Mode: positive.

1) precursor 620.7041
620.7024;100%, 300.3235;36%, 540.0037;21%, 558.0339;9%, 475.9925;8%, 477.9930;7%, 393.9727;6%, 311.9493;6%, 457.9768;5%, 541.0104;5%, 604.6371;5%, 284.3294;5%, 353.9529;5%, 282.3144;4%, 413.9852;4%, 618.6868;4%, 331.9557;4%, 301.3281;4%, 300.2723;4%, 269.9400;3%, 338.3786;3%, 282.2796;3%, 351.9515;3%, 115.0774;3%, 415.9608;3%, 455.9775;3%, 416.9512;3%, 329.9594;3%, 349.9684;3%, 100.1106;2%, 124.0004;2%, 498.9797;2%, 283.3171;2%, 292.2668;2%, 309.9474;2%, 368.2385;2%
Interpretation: Reads as inorganic or metal-containing ion. A better scan would help confirm this. Confidence 0.75. RT 11.2 min.

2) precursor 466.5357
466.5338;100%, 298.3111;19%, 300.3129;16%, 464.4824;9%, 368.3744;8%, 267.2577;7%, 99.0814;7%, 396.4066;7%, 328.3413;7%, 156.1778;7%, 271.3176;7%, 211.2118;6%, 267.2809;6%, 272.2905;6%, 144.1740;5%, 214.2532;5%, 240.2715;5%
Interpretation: Ion formula probably C32H68N+. A better scan would help confirm this. RT 11.3 min.

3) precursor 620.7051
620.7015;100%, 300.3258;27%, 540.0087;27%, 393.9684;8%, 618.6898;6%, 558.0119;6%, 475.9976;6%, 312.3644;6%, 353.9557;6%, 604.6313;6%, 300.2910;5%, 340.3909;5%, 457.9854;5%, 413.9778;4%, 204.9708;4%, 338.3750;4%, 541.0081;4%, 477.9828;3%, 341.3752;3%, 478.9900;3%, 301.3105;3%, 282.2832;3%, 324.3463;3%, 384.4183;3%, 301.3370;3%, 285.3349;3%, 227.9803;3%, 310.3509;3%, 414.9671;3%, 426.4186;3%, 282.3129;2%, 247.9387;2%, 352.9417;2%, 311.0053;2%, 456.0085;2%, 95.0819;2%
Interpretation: Reads as inorganic or metal-containing ion. A better scan would help confirm this. Confidence 0.78. RT 11.2 min.

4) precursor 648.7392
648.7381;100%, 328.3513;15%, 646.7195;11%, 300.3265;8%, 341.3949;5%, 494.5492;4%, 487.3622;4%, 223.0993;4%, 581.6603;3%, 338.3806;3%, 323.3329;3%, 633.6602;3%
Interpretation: Ion formula probably C45H94N+. A better scan would help confirm this. RT 11.2 min.

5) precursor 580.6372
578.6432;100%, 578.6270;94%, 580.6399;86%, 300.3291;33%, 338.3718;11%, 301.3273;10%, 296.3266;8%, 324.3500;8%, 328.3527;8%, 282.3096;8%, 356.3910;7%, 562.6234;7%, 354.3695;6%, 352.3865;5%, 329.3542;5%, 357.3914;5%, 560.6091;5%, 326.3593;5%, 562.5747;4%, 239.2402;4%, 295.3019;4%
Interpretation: Ion formula probably C39H82NO+. RT 11.2 min.

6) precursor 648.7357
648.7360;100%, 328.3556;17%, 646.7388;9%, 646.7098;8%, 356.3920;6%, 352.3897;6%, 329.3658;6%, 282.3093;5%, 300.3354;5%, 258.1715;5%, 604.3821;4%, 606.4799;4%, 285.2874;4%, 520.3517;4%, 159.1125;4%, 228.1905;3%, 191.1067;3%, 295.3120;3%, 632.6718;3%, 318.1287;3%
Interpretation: Ion formula probably C45H94N+. A better scan would help confirm this. RT 11.1 min.

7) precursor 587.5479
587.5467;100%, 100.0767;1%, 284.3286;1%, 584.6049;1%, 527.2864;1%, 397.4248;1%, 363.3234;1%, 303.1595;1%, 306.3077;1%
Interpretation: Ion formula C36H72N2NaO2+; adduct and structure open. This ion alone may not settle the call. RT 11.4 min.

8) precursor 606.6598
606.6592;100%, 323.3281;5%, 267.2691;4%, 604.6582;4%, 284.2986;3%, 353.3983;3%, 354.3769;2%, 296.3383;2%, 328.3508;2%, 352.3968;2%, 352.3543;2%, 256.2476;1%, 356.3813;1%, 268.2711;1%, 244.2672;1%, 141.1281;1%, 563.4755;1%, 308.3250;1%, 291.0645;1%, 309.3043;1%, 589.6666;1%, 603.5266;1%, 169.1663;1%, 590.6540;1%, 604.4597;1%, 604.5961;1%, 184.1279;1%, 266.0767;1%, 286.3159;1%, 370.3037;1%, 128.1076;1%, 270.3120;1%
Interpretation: Low-mass fragments fit 141.1281 C9H17O+, 128.1076 C7H14NO+. Formula: undetermined. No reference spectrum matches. RT 11.2 min.

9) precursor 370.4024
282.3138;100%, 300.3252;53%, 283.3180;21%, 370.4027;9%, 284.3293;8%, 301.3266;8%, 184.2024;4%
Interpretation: Ion formula probably C24H52NO+. A better scan would help confirm this. RT 11.3 min.

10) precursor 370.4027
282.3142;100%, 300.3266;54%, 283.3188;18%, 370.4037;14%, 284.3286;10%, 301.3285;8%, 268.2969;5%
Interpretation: Ion formula probably C24H52NO+. A better scan would help confirm this. RT 11.3 min.

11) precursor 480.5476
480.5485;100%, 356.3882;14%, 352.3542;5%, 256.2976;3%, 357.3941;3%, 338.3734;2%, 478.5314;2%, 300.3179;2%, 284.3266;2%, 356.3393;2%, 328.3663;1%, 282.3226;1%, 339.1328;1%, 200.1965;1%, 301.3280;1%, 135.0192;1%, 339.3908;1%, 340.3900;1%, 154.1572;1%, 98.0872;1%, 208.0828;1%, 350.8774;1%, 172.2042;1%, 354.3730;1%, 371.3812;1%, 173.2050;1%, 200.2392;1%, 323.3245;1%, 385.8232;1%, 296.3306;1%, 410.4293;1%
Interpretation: Ion formula probably C33H70N+. A better scan would help confirm this. RT 11.1 min.

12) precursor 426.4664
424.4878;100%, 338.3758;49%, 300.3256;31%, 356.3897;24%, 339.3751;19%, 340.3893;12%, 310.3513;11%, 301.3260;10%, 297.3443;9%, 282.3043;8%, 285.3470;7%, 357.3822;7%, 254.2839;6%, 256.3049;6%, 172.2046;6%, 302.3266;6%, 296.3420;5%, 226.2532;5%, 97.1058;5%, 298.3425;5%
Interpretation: Ion formula probably C28H60NO+. A better scan would help confirm this. RT 11.4 min.

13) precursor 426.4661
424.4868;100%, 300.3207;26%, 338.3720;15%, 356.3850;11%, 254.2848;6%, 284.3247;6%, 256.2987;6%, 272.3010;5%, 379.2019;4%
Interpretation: Ion formula C28H60NO+; adduct and structure open. A better scan would help confirm this. Some main peaks are unassigned, so the spectrum may be mixed. RT 11.4 min.

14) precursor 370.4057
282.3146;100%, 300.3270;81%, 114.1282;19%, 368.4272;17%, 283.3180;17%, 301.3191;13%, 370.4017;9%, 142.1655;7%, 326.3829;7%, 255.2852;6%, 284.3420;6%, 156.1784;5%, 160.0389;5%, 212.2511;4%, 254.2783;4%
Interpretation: Ion formula probably C24H52NO+. Confidence 0.78. RT 11.2 min.
Annotated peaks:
  114.1282 C7H16N+
  282.3146 C19H40N+ (C5H12O lost)
  300.3270 C19H42NO+ (C5H10 lost)
  370.4017 C24H52NO+ (precursor)

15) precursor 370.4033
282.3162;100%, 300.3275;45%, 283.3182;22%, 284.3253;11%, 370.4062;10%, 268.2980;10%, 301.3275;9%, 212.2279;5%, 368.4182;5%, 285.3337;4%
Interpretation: Ion formula probably C24H52NO+. A better scan would help confirm this. Confidence 0.76. RT 11.3 min.
Annotated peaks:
  282.3162 C19H40N+ (C5H12O lost)
  300.3275 C19H42NO+ (C5H10 lost)
  370.4062 C24H52NO+ (precursor)

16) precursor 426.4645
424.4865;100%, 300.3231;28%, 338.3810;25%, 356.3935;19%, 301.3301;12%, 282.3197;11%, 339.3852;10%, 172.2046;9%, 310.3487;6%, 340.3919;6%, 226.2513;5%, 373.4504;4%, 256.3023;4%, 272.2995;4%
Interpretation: Ion formula probably C28H60NO+. A better scan would help confirm this. Some main peaks are unassigned, so the spectrum may be mixed. RT 11.4 min.

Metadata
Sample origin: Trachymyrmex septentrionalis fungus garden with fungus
Instrument: maXis
Extract: dichloromethane-methanol 2:1
Strain: JKS1884
Method: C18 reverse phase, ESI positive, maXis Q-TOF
Material: fungus garden
Project: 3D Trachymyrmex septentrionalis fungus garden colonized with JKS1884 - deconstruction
